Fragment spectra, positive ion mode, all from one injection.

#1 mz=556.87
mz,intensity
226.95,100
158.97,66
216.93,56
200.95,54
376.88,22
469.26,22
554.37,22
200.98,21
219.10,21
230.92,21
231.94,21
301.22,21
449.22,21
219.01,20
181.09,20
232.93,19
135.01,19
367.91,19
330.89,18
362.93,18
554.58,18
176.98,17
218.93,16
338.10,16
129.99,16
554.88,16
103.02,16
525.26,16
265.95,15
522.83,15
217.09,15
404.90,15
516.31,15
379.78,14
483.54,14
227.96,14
Reads as inorganic or metal-containing ion. (p = 0.65). Observed at 781 s.

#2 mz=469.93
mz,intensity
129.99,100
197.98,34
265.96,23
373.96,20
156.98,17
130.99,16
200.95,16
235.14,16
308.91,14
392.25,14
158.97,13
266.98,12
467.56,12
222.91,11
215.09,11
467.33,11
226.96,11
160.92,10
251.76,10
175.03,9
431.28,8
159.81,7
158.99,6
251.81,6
Reads as inorganic or metal-containing ion. (p = 0.65). Observed at 730 s.

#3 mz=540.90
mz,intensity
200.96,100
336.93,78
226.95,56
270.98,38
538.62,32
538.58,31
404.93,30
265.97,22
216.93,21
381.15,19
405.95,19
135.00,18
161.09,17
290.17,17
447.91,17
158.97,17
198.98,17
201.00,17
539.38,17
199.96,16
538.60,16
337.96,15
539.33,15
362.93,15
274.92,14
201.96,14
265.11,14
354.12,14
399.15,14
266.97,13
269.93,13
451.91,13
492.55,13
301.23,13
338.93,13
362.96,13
Reads as inorganic or metal-containing ion. (p = 0.65). Observed at 762 s.

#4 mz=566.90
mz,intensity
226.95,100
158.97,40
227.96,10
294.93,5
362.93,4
Reads as inorganic or metal-containing ion. (p = 0.80). Observed at 770 s.

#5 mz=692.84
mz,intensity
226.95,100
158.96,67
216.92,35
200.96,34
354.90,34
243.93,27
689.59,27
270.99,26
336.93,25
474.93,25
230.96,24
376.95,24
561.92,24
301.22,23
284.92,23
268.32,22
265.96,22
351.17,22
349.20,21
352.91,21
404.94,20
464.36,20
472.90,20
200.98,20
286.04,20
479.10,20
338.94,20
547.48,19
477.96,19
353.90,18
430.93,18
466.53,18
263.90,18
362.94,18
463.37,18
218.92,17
Reads as inorganic or metal-containing ion. (p = 0.65). Observed at 770 s.

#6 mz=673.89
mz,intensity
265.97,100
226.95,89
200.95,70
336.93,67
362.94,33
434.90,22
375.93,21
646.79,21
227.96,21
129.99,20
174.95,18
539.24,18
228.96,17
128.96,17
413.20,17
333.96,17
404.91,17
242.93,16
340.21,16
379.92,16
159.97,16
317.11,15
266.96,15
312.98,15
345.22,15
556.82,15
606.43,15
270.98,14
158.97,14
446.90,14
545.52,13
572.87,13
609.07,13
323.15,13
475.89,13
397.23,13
Reads as inorganic or metal-containing ion. (p = 0.65). Observed at 757 s.

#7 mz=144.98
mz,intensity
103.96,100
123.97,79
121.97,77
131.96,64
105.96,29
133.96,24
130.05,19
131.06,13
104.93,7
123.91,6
Reads as inorganic or metal-containing ion. (p = 0.80). Observed at 738 s.

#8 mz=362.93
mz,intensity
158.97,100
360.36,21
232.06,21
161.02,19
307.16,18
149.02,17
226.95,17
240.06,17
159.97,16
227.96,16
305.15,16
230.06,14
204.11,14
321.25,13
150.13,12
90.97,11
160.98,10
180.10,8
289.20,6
Reads as inorganic or metal-containing ion. This scan alone may not settle the call. (p = 0.73). Observed at 727 s.

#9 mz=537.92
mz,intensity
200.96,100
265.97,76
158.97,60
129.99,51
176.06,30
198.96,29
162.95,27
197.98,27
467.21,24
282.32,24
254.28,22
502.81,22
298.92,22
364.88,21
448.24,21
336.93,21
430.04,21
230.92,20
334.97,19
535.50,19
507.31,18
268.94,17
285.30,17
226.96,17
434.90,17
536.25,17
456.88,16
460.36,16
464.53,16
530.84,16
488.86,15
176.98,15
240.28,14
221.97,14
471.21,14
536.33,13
Reads as inorganic or metal-containing ion. (p = 0.65). Observed at 771 s.

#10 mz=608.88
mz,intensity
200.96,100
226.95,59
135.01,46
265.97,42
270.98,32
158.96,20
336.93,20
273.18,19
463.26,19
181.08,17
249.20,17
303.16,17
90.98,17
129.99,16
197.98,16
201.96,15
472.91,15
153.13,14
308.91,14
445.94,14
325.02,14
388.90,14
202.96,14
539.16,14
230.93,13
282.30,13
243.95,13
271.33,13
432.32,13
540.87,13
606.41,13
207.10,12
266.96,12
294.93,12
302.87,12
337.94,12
Reads as inorganic or metal-containing ion. (p = 0.65). Observed at 776 s.

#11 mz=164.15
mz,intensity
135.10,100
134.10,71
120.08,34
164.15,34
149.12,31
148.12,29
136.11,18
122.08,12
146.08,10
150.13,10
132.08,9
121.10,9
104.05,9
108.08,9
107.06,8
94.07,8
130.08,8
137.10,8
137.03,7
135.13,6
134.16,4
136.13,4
Likely formula C11H17N ([M+H]+, ion C11H18N+). This scan alone may not settle the call. (p = 0.92). Observed at 772 s.

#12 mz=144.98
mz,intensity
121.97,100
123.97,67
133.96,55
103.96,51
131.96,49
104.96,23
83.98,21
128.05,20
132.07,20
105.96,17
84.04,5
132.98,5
Reads as inorganic or metal-containing ion. (p = 0.80). Observed at 771 s.

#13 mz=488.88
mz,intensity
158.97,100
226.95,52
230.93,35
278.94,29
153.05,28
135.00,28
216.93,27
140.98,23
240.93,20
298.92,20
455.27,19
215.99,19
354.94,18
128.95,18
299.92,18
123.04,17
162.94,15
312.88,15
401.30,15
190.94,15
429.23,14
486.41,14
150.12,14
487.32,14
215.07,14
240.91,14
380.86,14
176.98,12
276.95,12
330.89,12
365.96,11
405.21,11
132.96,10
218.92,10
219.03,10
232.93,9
Reads as inorganic or metal-containing ion. (p = 0.65). Observed at 783 s.

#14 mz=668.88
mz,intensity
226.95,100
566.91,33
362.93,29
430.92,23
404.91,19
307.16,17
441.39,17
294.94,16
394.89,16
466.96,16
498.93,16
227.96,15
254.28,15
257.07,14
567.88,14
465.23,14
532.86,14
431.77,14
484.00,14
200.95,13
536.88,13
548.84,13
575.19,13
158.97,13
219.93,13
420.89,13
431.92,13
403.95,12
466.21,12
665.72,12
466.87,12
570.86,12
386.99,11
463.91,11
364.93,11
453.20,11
Reads as inorganic or metal-containing ion. (p = 0.65). Observed at 736 s.

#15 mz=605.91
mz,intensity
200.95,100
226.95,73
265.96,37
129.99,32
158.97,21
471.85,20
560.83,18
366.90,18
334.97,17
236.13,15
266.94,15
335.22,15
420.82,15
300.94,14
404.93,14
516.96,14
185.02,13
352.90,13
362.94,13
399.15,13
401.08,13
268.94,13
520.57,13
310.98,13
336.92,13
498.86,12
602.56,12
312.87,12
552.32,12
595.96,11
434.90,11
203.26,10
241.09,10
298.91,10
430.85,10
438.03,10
Reads as inorganic or metal-containing ion. (p = 0.65). Observed at 772 s.

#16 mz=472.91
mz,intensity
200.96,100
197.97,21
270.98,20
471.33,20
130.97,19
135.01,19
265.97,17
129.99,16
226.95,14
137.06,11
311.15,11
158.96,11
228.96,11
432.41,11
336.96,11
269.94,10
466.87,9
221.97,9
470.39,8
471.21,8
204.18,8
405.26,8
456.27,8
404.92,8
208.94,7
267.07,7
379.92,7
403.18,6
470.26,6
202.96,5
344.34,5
Reads as inorganic or metal-containing ion. (p = 0.65). Observed at 765 s.
